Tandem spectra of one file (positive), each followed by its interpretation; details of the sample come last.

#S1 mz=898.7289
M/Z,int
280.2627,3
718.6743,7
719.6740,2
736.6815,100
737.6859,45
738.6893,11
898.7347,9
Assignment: A weak lead: HexCer 46:2;O4, C52H99NO10, [M+H]+. Estimated probability 0.50. RT = 1171 s.
Peak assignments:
  718.6743 = C46H88NO4+
  736.6815 = C46H90NO5+
  898.7347 = C52H100NO10+ precursor

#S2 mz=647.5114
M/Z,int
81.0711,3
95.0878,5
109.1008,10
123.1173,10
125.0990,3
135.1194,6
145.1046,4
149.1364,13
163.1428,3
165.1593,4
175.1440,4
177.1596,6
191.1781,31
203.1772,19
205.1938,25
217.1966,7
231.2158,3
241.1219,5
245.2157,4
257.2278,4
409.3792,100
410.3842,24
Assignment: Ion formula probably C42H67N2O3+. This ion alone may not settle the call. Estimated probability 0.90. RT = 1172 s.
Peak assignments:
  109.1008 = C8H13+
  123.1173 = C9H15+
  175.1440 = C8H19N2O2+
  177.1596 = C8H21N2O2+
  191.1781 = C14H23+
  205.1938 = C15H25+
  217.1966 = C16H25+
  241.1219 = C16H17O2+

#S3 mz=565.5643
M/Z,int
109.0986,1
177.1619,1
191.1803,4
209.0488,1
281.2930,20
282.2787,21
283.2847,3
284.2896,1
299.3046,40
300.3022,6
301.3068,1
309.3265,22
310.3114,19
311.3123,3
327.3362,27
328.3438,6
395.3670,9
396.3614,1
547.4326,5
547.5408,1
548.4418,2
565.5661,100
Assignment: Likely N-[2-(hexadecanoylamino)ethyl]octadecanamide, CCCCCCCCCCCCCCCCCC(=O)NCCNC(=O)CCCCCCCCCCCCCCC or a close isomer (C36H72N2O2, [M+H]+). Estimated probability 0.70. RT = 1174 s.
Possible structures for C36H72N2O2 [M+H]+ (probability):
  N-[2-(hexadecanoylamino)ethyl]octadecanamide, CCCCCCCCCCCCCCCCCC(=O)NCCNC(=O)CCCCCCCCCCCCCCC, p=70%
  something else, p=30%
Peak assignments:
  191.1803 = C14H23+
  281.2930 = C18H37N2+
  282.2787 = C18H36NO+
  299.3046 = C18H39N2O+
  309.3265 = C20H41N2+
  310.3114 = C20H40NO+
  327.3362 = C20H43N2O+
  395.3670 = C24H47N2O2+
  565.5661 = C36H73N2O2+ precursor

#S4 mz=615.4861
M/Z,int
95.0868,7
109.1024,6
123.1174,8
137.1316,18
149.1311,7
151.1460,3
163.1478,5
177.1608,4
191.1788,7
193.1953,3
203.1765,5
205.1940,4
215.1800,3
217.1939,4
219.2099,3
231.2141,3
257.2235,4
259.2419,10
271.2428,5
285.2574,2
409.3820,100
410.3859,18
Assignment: Small ions: 123.1174 C9H15+, 109.1024 C8H13+, 95.0868 C7H11+. No formula scored well. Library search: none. RT = 1174 s

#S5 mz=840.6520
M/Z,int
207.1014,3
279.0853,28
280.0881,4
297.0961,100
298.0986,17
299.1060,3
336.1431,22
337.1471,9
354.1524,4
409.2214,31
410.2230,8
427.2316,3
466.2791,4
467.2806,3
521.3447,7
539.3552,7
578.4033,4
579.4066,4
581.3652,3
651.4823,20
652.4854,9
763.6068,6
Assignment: Ion formula probably C48H90NO10+. Estimated probability 0.81. RT = 1189 s.
Peak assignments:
  279.0853 = C14H15O6+
  297.0961 = C14H17O7+
  336.1431 = C17H22NO6+
  354.1524 = C17H24NO7+
  409.2214 = C22H33O7+
  539.3552 = C30H51O8+
  651.4823 = C38H67O8+
  763.6068 = C46H83O8+

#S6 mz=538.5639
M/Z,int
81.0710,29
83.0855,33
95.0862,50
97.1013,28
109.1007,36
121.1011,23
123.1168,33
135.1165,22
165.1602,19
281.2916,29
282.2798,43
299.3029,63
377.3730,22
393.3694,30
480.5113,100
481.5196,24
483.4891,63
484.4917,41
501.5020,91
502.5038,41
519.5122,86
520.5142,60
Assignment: Small ions: 97.1013 C7H13+, 95.0862 C7H11+, 83.0855 C6H11+, 81.0710 C6H9+. No formula scored well. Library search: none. RT = 1202 s

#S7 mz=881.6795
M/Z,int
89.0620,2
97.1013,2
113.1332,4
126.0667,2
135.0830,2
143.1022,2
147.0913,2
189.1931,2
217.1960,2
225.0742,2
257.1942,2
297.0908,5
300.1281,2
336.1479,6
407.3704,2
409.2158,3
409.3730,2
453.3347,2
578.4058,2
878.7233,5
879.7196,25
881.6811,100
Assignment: Ion formula probably C50H93N2O10+. This ion alone may not settle the call. RT = 1188 s

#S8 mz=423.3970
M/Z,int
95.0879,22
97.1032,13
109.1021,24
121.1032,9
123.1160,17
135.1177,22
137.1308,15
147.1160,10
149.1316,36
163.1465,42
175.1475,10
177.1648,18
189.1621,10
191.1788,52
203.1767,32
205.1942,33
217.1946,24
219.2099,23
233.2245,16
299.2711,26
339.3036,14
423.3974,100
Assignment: Ion formula probably C31H51+. This scan alone may not settle the call. Estimated probability 0.80. RT = 1193 s.
Peak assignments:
  109.1021 = C8H13+
  123.1160 = C9H15+
  135.1177 = C10H15+
  137.1308 = C10H17+
  147.1160 = C11H15+
  149.1316 = C11H17+
  163.1465 = C12H19+
  175.1475 = C13H19+
  177.1648 = C13H21+
  189.1621 = C14H21+
  191.1788 = C14H23+
  203.1767 = C15H23+
  205.1942 = C15H25+
  217.1946 = C16H25+
  219.2099 = C16H27+
  233.2245 = C17H29+
  299.2711 = C22H35+
  339.3036 = C25H39+
  423.3974 = C31H51+ precursor

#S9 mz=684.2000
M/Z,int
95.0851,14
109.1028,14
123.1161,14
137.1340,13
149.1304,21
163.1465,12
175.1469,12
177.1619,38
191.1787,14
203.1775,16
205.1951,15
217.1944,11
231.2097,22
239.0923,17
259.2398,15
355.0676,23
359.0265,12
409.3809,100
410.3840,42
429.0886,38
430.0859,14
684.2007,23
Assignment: Small ions: 137.1340 C10H17+, 109.1028 C8H13+. No formula scored well. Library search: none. RT = 1163 s

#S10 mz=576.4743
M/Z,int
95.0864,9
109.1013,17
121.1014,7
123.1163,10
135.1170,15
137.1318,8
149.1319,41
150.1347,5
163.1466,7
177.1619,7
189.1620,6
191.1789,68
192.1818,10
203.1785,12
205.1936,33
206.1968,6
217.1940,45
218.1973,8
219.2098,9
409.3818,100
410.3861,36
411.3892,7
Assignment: Ion C39H62NO2+, likely [M+NH4]+ of C39H58O2; structure open. Class: Prenol lipids. Estimated probability 0.82. RT = 1184 s.
Peak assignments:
  95.0864 = C7H11+
  109.1013 = C8H13+
  121.1014 = C9H13+
  123.1163 = C9H15+
  135.1170 = C10H15+
  137.1318 = C10H17+
  149.1319 = C11H17+
  163.1466 = C12H19+
  177.1619 = C13H21+
  189.1620 = C14H21+
  191.1789 = C14H23+
  203.1785 = C15H23+
  205.1936 = C15H25+
  217.1940 = C16H25+
  219.2098 = C16H27+
  409.3818 = C30H49+

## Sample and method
Source given for the study: eudicotyledons
MS platform: Maxis II q-TOF
Preparation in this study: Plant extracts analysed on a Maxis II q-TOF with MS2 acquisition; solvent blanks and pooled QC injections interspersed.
Run details: material: main branch
Data set: Various plant parts
Accession: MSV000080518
